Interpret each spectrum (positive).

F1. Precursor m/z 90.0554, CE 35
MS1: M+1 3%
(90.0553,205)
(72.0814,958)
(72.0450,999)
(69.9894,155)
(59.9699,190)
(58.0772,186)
C3H8NO2+; most likely C3H7NO2 as [M+H]+. No structure assigned. Eluted at 644 s.

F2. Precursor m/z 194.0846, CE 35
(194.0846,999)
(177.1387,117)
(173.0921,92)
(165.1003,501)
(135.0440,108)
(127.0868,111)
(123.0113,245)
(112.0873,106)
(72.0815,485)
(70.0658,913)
Best ion formula, uncertain: C7H16NO3S+. Confidence 0.79. The spectrum may be mixed. Eluted at 642 s.
Structure candidates, most likely first: C=C[N+](C)(C)CCCS(=O)(=O)O as [M]+ (in silico), p=0.13; 3-[2-hydroxypropyl(methyl)amino]propane-1-sulfonic acid, CC(O)CN(C)CCCS(=O)(=O)O as [M+H-H2O]+, p=0.05; C[N+](C)(CCO)CCCS(=O)(=O)[O-] as [M+H-H2O]+, p=0.04; not listed, p=0.78
Assigned peaks: 194.0846: precursor; 123.0113: C3H7O3S+ (C4H9N lost); 72.0815: C4H10N+ (C3H6O3S lost); 70.0658: C4H8N+ (C3H8O3S lost)

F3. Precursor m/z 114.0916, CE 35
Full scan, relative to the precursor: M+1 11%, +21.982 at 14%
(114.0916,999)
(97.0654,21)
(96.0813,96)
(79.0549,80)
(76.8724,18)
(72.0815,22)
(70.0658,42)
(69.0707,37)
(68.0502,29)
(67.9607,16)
C6H12NO+; most likely C6H11NO as [M+H]+. No structure assigned. Confidence 0.81. Eluted at 645 s.
Structure candidates for C6H13NO2 [M+H-H2O]+, most likely first: Aminocaproic acid, NCCCCCC(=O)O, p=0.08; Leucine, CC(C)CC(N)C(=O)O, p=0.03; not listed, p=0.89
Assigned peaks: 114.0916: precursor; 97.0654: C6H9O+ (NH3 lost); 96.0813: C6H10N+ (H2O lost); 79.0549: C6H7+ (H2O + NH3 lost); 72.0815: C4H10N+ (C2H2O lost); 70.0658: C4H8N+ (C2H4O lost); 69.0707: C5H9+ (CH3NO lost); 68.0502: C4H6N+ (C2H6O lost)

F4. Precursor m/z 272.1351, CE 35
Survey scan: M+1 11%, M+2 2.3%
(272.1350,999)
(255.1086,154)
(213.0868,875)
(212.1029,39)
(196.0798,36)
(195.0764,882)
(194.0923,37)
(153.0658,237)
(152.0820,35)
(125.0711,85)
C10H18N5O4+; most likely C10H17N5O4 as [M+H]+. No structure assigned. Likely class: Carboxylic acids and derivatives. Confidence 0.86. Eluted at 645 s.
Structure candidates for C10H17N5O4 [M+H]+, most likely first: cyclo(L-arginyl-aspartyl), N=C(N)NCCCC1NC(=O)C(CC(=O)O)NC1=O, p=0.30; not listed, p=0.70
Assigned peaks: 272.1350: precursor; 255.1086: C10H15N4O4+ (NH3 lost); 213.0868: C9H13N2O4+ (CH5N3 lost); 212.1029: C9H14N3O3+ (CH4N2O lost); 195.0764: C9H11N2O3+ (CH7N3O lost); 194.0923: C9H12N3O2+ (CH6N2O2 lost); 153.0658: C7H9N2O2+ (C3H9N3O2 lost); 152.0820: C7H10N3O+ (C3H8N2O3 lost); 125.0711: C6H9N2O+ (C4H9N3O3 lost)

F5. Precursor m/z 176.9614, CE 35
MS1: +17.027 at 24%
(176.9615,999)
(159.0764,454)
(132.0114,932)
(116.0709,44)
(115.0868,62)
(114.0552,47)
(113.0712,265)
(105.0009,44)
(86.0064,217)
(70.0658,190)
No confident match or formula. Eluted at 646 s.

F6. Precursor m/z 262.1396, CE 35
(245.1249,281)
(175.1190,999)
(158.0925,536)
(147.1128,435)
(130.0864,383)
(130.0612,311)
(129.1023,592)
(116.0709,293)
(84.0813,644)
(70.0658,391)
C10H20N3O5+; most likely C10H19N3O5 as [M+H]+. No structure assigned. Likely class: Carboxylic acids and derivatives. Confidence 0.76. The spectrum may be mixed. Eluted at 649 s.
Assigned peaks: 158.0925: C6H12N3O2+ (C4H8O3 lost); 147.1128: C6H15N2O2+ (C4H5NO3 lost); 130.0864: C6H12NO2+ (C4H8N2O3 lost); 130.0612: C4H8N3O2+ (C6H12O3 lost); 129.1023: C6H13N2O+ (C4H7NO4 lost); 116.0709: C5H10NO2+ (C5H10N2O3 lost); 84.0813: C5H10N+ (C5H10N2O5 lost); 70.0658: C4H8N+ (C6H12N2O5 lost)

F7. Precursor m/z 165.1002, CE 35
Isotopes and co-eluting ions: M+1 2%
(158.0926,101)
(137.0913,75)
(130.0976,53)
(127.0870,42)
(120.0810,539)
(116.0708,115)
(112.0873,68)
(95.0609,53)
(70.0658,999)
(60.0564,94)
C9H13N2O+; most likely C9H12N2O as [M+H]+. No structure assigned. Confidence 0.88. Eluted at 642 s.
Assigned peaks: 127.0870: C6H11N2O+ (C3H2 lost); 120.0810: C8H10N+ (CH3NO lost); 95.0609: C5H7N2+ (C4H6O lost); 70.0658: C4H8N+ (C5H5NO lost)

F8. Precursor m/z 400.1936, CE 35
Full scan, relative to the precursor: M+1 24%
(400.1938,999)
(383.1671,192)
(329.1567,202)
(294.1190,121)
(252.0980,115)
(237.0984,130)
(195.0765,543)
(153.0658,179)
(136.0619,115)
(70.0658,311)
Precursor loses NH3 to 383.1671. Low-mass fragments fit 153.0658 C7H9N2O2+, 136.0619 C5H6N5+, 70.0658 C4H8N+. Eluted at 643 s.

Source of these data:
Source: Bacteroides thetaiotaomicron
MS platform: Thermo Q-Exactive HF
Study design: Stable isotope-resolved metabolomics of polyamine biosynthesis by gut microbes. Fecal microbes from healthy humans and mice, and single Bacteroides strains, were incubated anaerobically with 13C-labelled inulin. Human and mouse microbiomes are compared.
Sample metadata: method: HILIC-HRMS; material: microbial cells; treatment: 13C-labelled inulin tracer; time: 24 h; strain: ATCC 29148
Study: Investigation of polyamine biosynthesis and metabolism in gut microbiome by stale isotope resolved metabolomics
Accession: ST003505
